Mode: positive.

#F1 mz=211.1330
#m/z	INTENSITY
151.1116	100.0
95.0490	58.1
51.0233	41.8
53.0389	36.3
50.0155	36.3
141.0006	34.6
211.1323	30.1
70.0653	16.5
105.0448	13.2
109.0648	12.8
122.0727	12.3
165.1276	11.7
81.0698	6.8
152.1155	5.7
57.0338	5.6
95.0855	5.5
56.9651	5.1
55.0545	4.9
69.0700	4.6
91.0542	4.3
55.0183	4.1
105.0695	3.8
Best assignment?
Precursor loses CH2O2 to 165.1276, C2H4O2 to 151.1116. Small ions: 165.1276 C11H17O+, 151.1116 C10H15O+, 109.0648 C7H9O+, 95.0855 C7H11+, 95.0490 C6H7O+, 81.0698 C6H9+, 57.0338 C3H5O+, 53.0389 C4H5+, 51.0233 C4H3+. tR 657 s.

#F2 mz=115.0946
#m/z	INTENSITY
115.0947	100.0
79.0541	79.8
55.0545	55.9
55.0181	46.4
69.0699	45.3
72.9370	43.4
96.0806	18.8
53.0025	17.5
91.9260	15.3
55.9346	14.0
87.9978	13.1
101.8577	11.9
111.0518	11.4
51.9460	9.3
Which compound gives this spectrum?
[M+H]+ of C6H11NO; best candidate, uncertain: Caprolactam, OC1=NCCCCC1. The selected precursor is its M+1 isotope peak. tR 654 s.

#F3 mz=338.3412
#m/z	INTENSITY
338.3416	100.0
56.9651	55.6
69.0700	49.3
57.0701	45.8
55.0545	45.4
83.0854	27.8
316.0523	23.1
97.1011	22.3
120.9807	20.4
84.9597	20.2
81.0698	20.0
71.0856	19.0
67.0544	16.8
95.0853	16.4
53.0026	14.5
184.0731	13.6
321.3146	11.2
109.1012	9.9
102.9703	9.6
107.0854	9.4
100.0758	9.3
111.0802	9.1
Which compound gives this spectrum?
Ion formula C22H44NO+; adduct and structure open. tR 657 s.
Annotated peaks: 53.0026 = C3HO+; 55.0545 = C4H7+; 57.0701 = C4H9+; 67.0544 = C5H7+; 69.0700 = C5H9+; 71.0856 = C5H11+; 81.0698 = C6H9+; 83.0854 = C6H11+; 95.0853 = C7H11+; 97.1011 = C7H13+; 100.0758 = C5H10NO+; 107.0854 = C8H11+; 109.1012 = C8H13+; 111.0802 = C7H11O+; 321.3146 = C22H41O+ (NH3 lost); 338.3416 = precursor

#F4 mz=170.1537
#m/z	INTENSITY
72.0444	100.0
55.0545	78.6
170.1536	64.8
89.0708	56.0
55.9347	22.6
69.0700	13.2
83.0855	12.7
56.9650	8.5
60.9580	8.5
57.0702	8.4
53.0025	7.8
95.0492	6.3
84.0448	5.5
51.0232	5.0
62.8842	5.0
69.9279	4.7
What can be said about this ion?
Likely formula C10H19NO ([M+H]+, ion C10H20NO+). tR 647 s.
Annotated peaks: 51.0232 = C4H3+; 53.0025 = C3HO+; 55.0545 = C4H7+; 57.0702 = C4H9+; 69.0700 = C5H9+; 72.0444 = C3H6NO+ (C7H14 lost); 83.0855 = C6H11+ (C4H9NO lost); 84.0448 = C4H6NO+ (C6H14 lost); 170.1536 = precursor

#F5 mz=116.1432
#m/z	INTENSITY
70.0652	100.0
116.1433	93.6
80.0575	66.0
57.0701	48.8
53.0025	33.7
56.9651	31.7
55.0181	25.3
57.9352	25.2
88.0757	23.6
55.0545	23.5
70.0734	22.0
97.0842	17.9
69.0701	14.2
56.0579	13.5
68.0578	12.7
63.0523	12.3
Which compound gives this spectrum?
Precursor loses C3H9N to 57.0701. Small ions: 57.0701 C4H9+. tR 655 s.

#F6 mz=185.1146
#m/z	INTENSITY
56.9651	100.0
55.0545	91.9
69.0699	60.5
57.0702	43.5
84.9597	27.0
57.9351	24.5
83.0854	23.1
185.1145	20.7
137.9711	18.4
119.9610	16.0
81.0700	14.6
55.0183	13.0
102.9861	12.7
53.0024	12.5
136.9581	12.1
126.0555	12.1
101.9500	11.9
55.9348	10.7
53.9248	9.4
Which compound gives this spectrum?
Small ions: 126.0555 C6H8NO2+, 57.0702 C4H9+. tR 648 s.

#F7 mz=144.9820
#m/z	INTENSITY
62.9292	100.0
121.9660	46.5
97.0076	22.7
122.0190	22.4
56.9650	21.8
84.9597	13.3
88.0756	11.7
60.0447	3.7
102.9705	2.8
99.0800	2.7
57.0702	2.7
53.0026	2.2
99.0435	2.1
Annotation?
Likely inorganic or metal-containing ion. A better scan would help confirm this. tR 647 s.

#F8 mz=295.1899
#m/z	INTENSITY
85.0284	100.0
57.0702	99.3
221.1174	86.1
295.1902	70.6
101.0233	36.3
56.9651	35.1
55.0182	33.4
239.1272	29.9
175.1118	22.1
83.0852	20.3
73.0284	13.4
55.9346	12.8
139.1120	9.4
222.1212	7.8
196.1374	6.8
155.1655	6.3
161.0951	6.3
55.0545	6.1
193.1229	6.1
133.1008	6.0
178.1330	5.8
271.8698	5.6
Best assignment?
Likely formula C17H26O4 ([M+H]+, ion C17H27O4+). tR 658 s.
Annotated peaks: 55.0182 = C3H3O+; 55.0545 = C4H7+; 57.0702 = C4H9+; 73.0284 = C3H5O2+; 83.0852 = C6H11+; 85.0284 = C4H5O2+; 101.0233 = C4H5O3+; 133.1008 = C10H13+; 139.1120 = C9H15O+; 161.0951 = C11H13O+; 175.1118 = C12H15O+; 193.1229 = C12H17O2+; 221.1174 = C13H17O3+ (C4H10O lost); 239.1272 = C13H19O4+ (C4H8 lost); 295.1902 = precursor

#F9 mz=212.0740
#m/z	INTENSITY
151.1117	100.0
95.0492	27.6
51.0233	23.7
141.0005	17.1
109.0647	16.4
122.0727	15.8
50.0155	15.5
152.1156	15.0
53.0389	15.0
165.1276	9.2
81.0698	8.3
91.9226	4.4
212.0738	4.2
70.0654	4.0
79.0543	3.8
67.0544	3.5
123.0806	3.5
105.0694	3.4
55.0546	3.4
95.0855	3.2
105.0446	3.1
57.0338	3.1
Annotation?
Tentative composition C10H14NO2S+. The call may need more than this one scan. tR 658 s.
Annotated peaks: 50.0155 = C4H2+•; 51.0233 = C4H3+; 53.0389 = C4H5+; 70.0654 = C4H8N+; 81.0698 = C6H9+; 95.0492 = C6H7O+; 109.0647 = C7H9O+; 122.0727 = C8H10O+•; 141.0005 = C6H5O2S+ (C4H9N lost); 212.0738 = precursor

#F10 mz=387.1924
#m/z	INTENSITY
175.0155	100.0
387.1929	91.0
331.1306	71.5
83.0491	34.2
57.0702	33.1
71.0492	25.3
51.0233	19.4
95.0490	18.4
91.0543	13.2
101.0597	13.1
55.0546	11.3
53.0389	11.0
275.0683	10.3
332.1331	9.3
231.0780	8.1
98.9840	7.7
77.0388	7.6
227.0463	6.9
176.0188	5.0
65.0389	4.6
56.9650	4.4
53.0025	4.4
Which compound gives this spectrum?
Tentative composition C21H27N2O5+. tR 652 s.

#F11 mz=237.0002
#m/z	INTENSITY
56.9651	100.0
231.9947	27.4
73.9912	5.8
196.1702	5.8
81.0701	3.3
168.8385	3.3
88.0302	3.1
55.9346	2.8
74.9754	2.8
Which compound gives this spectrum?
Likely calcium adduct ion: CaC8H9N2O2S+. tR 646 s.

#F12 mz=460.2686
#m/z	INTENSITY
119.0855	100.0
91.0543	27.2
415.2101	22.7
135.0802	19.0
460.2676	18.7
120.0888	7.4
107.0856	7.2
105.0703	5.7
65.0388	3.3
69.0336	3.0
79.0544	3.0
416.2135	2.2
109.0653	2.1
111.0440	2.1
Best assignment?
Tentative composition C26H38NO6+. A better scan would help confirm this. tR 661 s.
Annotated peaks: 91.0543 = C7H7+; 105.0703 = C8H9+; 107.0856 = C8H11+; 119.0855 = C9H11+; 135.0802 = C9H11O+; 415.2101 = C24H31O6+ (C2H7N lost); 460.2676 = precursor

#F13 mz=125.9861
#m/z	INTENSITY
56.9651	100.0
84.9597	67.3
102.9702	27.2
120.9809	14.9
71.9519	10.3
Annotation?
Likely inorganic or metal-containing ion. tR 660 s.

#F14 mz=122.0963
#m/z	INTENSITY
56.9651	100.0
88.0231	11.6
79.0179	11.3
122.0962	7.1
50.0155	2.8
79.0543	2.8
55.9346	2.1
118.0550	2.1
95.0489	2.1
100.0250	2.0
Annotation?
Tentative composition C8H12N+. The call may need more than this one scan. Some main peaks are unassigned, so the spectrum may be mixed. tR 645 s.

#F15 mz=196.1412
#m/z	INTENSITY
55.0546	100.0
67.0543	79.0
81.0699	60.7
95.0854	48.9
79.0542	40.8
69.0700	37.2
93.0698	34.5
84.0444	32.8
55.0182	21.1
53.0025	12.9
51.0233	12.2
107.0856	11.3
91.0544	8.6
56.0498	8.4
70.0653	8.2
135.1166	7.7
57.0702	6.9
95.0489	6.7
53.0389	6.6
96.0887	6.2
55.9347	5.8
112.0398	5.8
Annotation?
Ion formula C12H19O2+; adduct and structure open. The selected precursor is its M+1 isotope peak. tR 660 s.

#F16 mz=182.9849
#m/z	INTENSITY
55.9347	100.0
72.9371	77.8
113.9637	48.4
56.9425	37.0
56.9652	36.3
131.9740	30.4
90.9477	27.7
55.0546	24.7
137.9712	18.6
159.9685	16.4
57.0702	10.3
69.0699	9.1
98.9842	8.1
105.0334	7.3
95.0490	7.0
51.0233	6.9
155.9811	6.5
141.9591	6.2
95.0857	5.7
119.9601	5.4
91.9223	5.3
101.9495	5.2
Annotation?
Likely inorganic or metal-containing ion. tR 646 s.

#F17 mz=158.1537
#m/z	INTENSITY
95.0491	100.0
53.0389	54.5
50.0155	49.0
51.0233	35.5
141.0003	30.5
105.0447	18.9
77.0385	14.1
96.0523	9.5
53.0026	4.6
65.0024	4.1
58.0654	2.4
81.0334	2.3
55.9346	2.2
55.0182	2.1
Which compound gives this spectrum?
Tentative composition C9H20NO+. The call may need more than this one scan. tR 657 s.

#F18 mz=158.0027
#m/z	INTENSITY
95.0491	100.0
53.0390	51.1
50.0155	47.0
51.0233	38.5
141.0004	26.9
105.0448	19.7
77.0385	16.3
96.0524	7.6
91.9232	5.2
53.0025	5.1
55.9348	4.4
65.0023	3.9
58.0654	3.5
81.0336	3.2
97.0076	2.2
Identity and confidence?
No confident match or formula. tR 650 s.

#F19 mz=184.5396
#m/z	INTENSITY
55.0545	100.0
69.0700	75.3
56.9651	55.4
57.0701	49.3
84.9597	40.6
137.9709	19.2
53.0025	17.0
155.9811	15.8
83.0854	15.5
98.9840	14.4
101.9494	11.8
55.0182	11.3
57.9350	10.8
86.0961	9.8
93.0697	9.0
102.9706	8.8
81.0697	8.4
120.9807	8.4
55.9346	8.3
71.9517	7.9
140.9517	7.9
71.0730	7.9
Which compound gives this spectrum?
Likely inorganic or metal-containing ion. A better scan would help confirm this. tR 647 s.

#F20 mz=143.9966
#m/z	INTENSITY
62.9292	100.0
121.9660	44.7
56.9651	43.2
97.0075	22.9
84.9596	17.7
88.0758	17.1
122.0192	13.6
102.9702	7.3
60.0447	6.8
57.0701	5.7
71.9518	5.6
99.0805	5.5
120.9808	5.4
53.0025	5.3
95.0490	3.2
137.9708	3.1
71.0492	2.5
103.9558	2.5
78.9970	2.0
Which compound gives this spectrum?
Likely inorganic or metal-containing ion. tR 647 s.

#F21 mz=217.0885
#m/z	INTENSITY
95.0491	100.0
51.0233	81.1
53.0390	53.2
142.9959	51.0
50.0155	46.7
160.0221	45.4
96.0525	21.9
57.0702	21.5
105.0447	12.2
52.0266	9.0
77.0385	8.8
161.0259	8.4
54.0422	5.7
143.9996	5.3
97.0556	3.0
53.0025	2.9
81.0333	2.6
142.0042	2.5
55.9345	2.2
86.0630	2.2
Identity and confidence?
Ranked ion formulas (unconfirmed): C10H17O3S+ 0.55. Assuming C10H17O3S+: assigned ions: 95.0491 C6H7O+, 77.0385 C6H5+, 57.0702 C4H9+, 53.0390 C4H5+, 51.0233 C4H3+. tR 645 s.

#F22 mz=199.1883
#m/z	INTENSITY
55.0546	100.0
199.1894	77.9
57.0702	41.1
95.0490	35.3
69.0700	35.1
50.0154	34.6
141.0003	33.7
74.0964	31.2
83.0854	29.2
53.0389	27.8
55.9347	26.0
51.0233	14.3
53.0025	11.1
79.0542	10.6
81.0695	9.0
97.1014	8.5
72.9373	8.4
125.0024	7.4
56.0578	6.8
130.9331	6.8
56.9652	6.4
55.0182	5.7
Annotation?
Likely formula C12H23NO ([M+H]+, ion C12H24NO+). The selected precursor is its M+1 isotope peak. tR 655 s.

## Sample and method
Organism or sample type: Homo sapiens
Acquired on: Q Exactive
Sample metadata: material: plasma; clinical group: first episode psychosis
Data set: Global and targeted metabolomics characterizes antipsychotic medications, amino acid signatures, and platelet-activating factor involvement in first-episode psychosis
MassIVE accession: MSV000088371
